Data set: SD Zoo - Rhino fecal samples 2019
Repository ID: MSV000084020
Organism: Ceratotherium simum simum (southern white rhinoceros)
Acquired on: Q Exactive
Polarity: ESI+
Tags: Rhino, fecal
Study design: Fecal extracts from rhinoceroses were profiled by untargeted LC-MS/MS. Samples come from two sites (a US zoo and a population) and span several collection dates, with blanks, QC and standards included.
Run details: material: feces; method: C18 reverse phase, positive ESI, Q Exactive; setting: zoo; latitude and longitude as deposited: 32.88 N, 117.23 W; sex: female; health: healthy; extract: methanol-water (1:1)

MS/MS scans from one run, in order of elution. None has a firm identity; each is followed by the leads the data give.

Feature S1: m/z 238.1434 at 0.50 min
strong (>30%): 238.143 [C13H20NO3+ precursor] 138.091 [C8H12NO+]
medium (5-30%): 101.060 [C5H9O2+] 120.081 [C8H10N+] 55.055 [C4H7+] 179.070 [C10H11O3+ loss of C3H9N] 138.055 [C7H8NO2+] 87.044 [C4H7O2+] 83.049 [C5H7O+] 152.070 [C8H10NO2+ loss of C5H10O] 192.102 [C11H14NO2+ loss of C2H6O]
weak (<5%): 192.064 84.081 [C5H10N+] 192.087 152.107 [C9H14NO+ loss of C4H6O2] 102.055 [C4H8NO2+] 220.097 221.128
Annotation: C13H20NO3+; most likely C13H19NO3 as [M+H]+. No structure assigned.
Possible structures for C13H19NO3 [M+H]+ (probability): 0.38 7-Angelylretronecine, CC=C(C)C(=O)OC1CCN2CC=C(CO)C12; 0.07 CC=C(C)C(=O)OCC1=CCN2CCC(O)C12; 0.06 CC=C(C)C(=O)OCC1=CCN2CC(O)CC12; 0.05 CC=C(C)C(=O)OC1CC2C(CO)=CCN2C1; 0.44 other

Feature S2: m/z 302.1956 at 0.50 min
strong (>30%): 202.107 [C9H16NO4+] 302.196 [C15H28NO5+ precursor] 162.076 [C6H12NO4+]
medium (5-30%): 145.049 [C6H9O4+] 274.122 116.070 [C5H10NO2+] 84.081 [C5H10N+ tetrahydropyridinium (piperidine type)] 186.112 [C9H16NO3+] 86.096 [C5H12N+] 85.065 [C5H9O+] 123.116 223.036 70.065 [C4H8N+] 86.060 [C4H8NO+]
weak (<5%): 156.102 [C8H14NO2+] 84.044 [C4H6NO+] 246.132 88.039 [C3H6NO2+]
Annotation: Likely CC1(C)CC(O)CC(C)(C)N1CCOC(=O)CCC(=O)O (C15H27NO5, [M+H]+).
Possible structures for C15H27NO5 [M+H]+ (probability): 0.71 CC1(C)CC(O)CC(C)(C)N1CCOC(=O)CCC(=O)O; 0.29 other

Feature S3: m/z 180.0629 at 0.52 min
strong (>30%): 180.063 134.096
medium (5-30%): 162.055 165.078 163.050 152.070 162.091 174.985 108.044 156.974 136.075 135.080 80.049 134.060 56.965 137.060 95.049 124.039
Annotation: Composition C7H11NNaO3+; not identified further. Another ion of the same compound would help confirm this.

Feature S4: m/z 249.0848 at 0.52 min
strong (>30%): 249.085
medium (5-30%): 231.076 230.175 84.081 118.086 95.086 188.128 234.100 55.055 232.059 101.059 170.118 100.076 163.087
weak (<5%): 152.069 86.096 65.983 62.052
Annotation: Composition C10H14N2NaO4+; not identified further. Another ion of the same compound would help confirm this.

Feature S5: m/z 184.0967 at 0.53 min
strong (>30%): 166.050 138.091 [C8H12NO+ loss of CH2O2] 184.096 [C9H14NO3+ precursor] 102.091 [C5H12NO+ loss of C4H2O2] 166.086 [C9H12NO2+ loss of H2O] 124.075 [C7H10NO+ loss of C2H4O2] 178.970
medium (5-30%): 148.039 101.060 [C5H9O2+ loss of C4H5NO] 86.096 [C5H12N+ loss of C4H2O3] 55.055 [C4H7+] 84.044 [C4H6NO+] 95.049 [C6H7O+ loss of C3H7NO2] 112.075 [C6H10NO+ loss of C3H4O2] 138.055 [C7H8NO2+ loss of C2H6O] 98.060 [C5H8NO+ loss of C4H6O2] 125.071 70.065 [C4H8N+]
Annotation: Composition C9H14NO3+; not identified further.

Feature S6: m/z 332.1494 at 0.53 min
strong (>30%): 332.149 [C18H22NO5+ precursor]
medium (5-30%): 86.096 [C5H12N+] 157.133 136.062 186.090 [C12H12NO+] 271.119 87.044 [C4H7O2+] 232.096 [C13H14NO3+] 130.086 [C6H12NO2+] 185.234 84.081 [C5H10N+] 101.059 [C5H9O2+] 116.881 105.041
weak (<5%): 63.904
Annotation: Best ion formula, uncertain: C18H22NO5+. A better scan would help confirm this.

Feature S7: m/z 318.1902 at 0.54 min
strong (>30%): 318.190 [C15H28NO6+ precursor]
medium (5-30%): 86.096 [C5H12N+] 84.081 [C5H10N+] 300.181 [C15H26NO5+ loss of H2O] 275.037 172.133 [C9H18NO2+] 112.076 [C6H10NO+] 83.049 [C5H7O+] 174.113 [C8H16NO3+] 288.030 101.059 [C5H9O2+] 72.081 [C4H10N+] 102.055 [C4H8NO2+] 148.061 [C5H10NO4+] 201.123 217.054 312.842 255.950
Annotation: Best ion formula, uncertain: C15H28NO6+. A better scan would help confirm this.
Possible structures for C15H27NO6 [M+H]+ (probability): 0.17 CC(C)C(O)(C(=O)OCC1CC[N+]2([O-])CCC(O)C12)C(C)O; 0.11 CC(C)C(O)(C(=O)OC1CC[N+]2([O-])CCC(CO)C12)C(C)O; 0.72 other

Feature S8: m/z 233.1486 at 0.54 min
strong (>30%): 74.060 [C3H8NO+] 132.102 [C6H14NO2+] 86.096 [C5H12N+]
medium (5-30%): 187.144 [C9H19N2O2+ loss of CH2O2] 233.151 [C10H21N2O4+ precursor] 174.113 [C8H16NO3+ loss of C2H5NO] 187.087 216.123 [C10H18NO4+ loss of NH3] 156.102 [C8H14NO2+ loss of C2H7NO2] 101.059 [C5H9O2+] 56.050 [C3H6N+] 182.881 160.097 [C7H14NO3+ loss of C3H7NO] 84.045 [C4H6NO+] 202.866 58.066 [C3H8N+]
Annotation: C10H21N2O4+; most likely C10H20N2O4 as [M+H]+. No structure assigned. Likely class: Carboxylic acids and derivatives.
Possible structures for C10H20N2O4 [M+H]+ (probability): 0.30 Threonylleucine, CC(C)CC(NC(=O)C(N)C(C)O)C(=O)O; 0.10 Thr-Ile, CCC(C)C(NC(=O)C(N)C(C)O)C(=O)O; 0.60 other

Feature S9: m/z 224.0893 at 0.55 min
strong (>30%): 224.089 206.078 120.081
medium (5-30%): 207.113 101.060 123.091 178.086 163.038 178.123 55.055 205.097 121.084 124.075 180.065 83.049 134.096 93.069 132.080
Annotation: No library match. Formula candidates: C9H15NNaO4+ (55% of fragment height). Neutral losses: H2O to 206.078. Low-mass fragments fit 124.075 C7H10NO+, 101.060 C5H9O2+, 93.069 C7H9+, 83.049 C5H7O+, 55.055 C4H7+.

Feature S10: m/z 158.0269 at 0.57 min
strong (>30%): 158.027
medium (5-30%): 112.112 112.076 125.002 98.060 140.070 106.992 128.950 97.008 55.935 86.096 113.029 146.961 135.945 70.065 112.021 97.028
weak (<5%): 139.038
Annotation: Best ion formula, uncertain: C6H8NO2S+. This spectrum alone may not be enough to confirm it.

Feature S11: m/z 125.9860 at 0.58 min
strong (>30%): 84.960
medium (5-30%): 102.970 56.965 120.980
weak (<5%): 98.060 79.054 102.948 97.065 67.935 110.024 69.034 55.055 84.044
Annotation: Likely calcium adduct ion: CaC3H4NO2+.

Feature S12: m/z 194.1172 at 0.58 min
strong (>30%): 194.117 [C11H16NO2+ precursor] 135.044 [C8H7O2+ loss of C3H9N]
medium (5-30%): 188.924 58.066 [C3H8N+] 170.913 94.065 [C6H8N+]
weak (<5%): 84.960 107.049 [C7H7O+ loss of C4H9NO] 136.047 148.075 [C9H10NO+ loss of C2H6O] 120.080 56.965 149.059 107.086 169.076 174.220 164.876
Annotation: [M]+ of C11H16NO2; best candidate, uncertain: (4-carboxyphenyl)methyl-trimethylazanium, C[N+](C)(C)Cc1ccc(C(=O)O)cc1.
Possible structures for C11H16NO2 [M]+ (probability): 0.66 (4-carboxyphenyl)methyl-trimethylazanium, C[N+](C)(C)Cc1ccc(C(=O)O)cc1; 0.03 (3-carboxyphenyl)methyl-trimethylazanium, C[N+](C)(C)Cc1cccc(C(=O)O)c1; 0.31 other

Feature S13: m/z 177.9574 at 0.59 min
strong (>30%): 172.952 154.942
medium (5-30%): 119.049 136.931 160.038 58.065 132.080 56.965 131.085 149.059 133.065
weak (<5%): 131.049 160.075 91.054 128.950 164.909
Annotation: Reads as inorganic or metal-containing ion.

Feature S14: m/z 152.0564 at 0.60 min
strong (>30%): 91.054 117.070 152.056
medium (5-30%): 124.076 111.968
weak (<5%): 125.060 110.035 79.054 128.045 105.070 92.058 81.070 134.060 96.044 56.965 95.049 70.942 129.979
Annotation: Composition C5H6N5O+; not identified further. Much of the strong signal is not assigned to this ion.

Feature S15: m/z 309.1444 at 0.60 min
strong (>30%): 148.112 [C10H14N+]
medium (5-30%): 309.144 [C15H21N2O5+ precursor] 149.115
weak (<5%): 257.080 132.091 274.815 84.081 118.987 85.925 64.998
Annotation: [M+H]+ of C15H20N2O5; best candidate, uncertain: Iprofenin, CC(C)c1ccc(NC(=O)CN(CC(=O)O)CC(=O)O)cc1.
Possible structures for C15H20N2O5 [M+H]+ (probability): 0.51 Iprofenin, CC(C)c1ccc(NC(=O)CN(CC(=O)O)CC(=O)O)cc1; 0.49 other

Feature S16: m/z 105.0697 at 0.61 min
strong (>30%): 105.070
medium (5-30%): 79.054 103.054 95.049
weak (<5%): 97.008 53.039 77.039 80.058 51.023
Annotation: Composition C8H9+; not identified further.

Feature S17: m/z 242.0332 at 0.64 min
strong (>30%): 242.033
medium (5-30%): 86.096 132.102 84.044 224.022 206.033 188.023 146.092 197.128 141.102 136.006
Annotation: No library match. No formula scored well. Neutral losses: H2O to 224.022. Low-mass fragments fit 86.096 C5H12N+, 84.044 C4H6NO+. Often a marker: 86.096 (leucine or isoleucine immonium), 84.044 (glutamate or glutamine fragment); isomers are possible.

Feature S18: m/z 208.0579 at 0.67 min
strong (>30%): 108.081 [C7H10N+ loss of C3O4] 101.059 87.044 [C4H7O2+] 122.096 149.059 [C9H9O2+ loss of CHNO2] 162.055 [C9H8NO2+ loss of CH2O2]
medium (5-30%): 208.060 [C10H10NO4+ precursor] 55.055 [C4H7+] 84.994 116.082 72.887
Annotation: Best ion formula, uncertain: C10H10NO4+.

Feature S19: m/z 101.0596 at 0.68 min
strong (>30%): 55.055 [C4H7+ loss of CH2O2]
medium (5-30%): 101.060 [C5H9O2+ precursor] 59.050 [C3H7O+ loss of C2H2O] 83.049 [C5H7O+ loss of H2O] 97.007
weak (<5%): 57.070 [C4H9+ loss of CO2] 56.965 56.058 72.937
Annotation: Tentatively 5-valerolactone, O=C1CCCCO1 or a related isomer (C5H8O2, [M+H]+). Likely class: Lactones.
Possible structures for C5H8O2 [M+H]+ (probability): 0.32 5-valerolactone, O=C1CCCCO1; 0.05 Gamma-Valerolactone, CC1CCC(=O)O1; 0.63 other

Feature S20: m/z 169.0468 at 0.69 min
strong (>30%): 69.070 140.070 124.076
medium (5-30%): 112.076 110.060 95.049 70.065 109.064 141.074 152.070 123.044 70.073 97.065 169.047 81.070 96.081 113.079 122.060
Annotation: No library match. No formula scored well. Low-mass fragments fit 97.065 C6H9O+, 69.070 C5H9+.

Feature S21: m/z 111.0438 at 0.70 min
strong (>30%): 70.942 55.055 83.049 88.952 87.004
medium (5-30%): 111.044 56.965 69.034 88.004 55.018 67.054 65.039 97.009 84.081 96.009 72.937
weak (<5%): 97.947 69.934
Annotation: Composition C6H7O2+; not identified further.

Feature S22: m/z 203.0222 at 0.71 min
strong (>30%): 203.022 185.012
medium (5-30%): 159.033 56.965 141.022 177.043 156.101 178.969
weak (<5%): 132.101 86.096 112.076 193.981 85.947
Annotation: Likely calcium adduct ion: CaC6H11O5+.

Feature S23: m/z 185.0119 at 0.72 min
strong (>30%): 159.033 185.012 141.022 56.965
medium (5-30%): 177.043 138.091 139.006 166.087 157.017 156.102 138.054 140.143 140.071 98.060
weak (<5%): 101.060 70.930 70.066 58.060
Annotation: Likely calcium adduct ion: CaC6H9O4+.

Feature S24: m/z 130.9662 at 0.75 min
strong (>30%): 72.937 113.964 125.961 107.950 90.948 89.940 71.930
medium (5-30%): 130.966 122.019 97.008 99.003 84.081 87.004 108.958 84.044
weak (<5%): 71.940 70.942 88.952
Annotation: Reads as inorganic or metal-containing ion.

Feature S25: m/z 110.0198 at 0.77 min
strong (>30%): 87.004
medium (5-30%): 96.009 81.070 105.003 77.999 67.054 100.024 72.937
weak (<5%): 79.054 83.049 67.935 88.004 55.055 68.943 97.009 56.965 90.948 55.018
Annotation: Likely magnesium adduct ion: MgC2H4N3O+.
